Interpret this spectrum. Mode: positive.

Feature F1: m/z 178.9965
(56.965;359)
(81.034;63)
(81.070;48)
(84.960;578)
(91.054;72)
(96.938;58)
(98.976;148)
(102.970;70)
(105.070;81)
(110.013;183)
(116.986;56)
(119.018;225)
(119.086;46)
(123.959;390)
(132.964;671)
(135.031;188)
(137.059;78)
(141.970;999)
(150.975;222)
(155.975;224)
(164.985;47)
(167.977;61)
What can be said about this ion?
Unknown. tR 0.3 min.

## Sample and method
Instrument: Q Exactive Plus
Sample: setting: city: Blue Springs; extract: methanol/dichloromethane/ethyl acetate/acetonitrile 1:1:1:1; state: MO; material: backyard soil; method: C18 reverse phase, positive mode, Q Exactive Plus
Dataset: Universtiy of Oklahoma USA soils 2019
MassIVE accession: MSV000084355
